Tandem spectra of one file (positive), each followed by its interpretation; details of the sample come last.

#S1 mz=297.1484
"81.071","5" [C6H9+]; "83.047","3"; "123.120","5"; "124.121","4"; "131.082","6"; "133.034","3"; "133.066","4"; "147.044","17" [C9H7O2+ loss of C10H14O]; "174.965","3"; "175.039","100" [C10H7O3+ loss of C9H14]; "176.042","16"; "177.058","3"; "183.078","3"; "187.039","8" [C11H7O3+ loss of C8H14]; "201.057","6"; "209.058","5"; "226.076","4"; "255.105","4"; "273.087","5"; "282.093","11"; "283.097","3"; "297.151","27" [C19H21O3+ (precursor)]
C19H21O3+; most likely C19H20O3 as [M+H]+. No structure assigned. (p = 0.83). It comes off at 288 s.
Ranked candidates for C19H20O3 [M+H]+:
- CC1(C)C2CC3c4c(c5ccccc5oc4=O)OC3(C)C1C2 0.06
- CC1=CCC(C2(C)Cc3c(c4ccccc4oc3=O)O2)CC1 0.04
- other 0.90

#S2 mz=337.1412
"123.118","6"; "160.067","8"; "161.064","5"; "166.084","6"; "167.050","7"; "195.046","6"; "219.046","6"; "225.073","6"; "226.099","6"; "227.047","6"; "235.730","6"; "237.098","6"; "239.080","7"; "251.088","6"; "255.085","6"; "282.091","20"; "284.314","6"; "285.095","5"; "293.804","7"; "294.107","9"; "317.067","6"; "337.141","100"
The ion is C19H22NaO4+. This ion alone may not settle the call. It comes off at 288 s.

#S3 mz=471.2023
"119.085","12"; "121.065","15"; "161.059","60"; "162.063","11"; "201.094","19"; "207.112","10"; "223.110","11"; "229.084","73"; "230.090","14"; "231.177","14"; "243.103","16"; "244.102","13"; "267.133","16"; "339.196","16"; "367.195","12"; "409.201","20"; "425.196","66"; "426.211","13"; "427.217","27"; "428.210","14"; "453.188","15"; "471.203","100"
The ion is C26H31O8+. It comes off at 289 s.

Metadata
Sample origin: Citrus sinensis
Instrument: maXis 4G
Preparation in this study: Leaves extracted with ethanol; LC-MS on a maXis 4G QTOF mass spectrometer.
Method: maXis 4G LC-MS
Extract: ethanol
Material: leaf
Data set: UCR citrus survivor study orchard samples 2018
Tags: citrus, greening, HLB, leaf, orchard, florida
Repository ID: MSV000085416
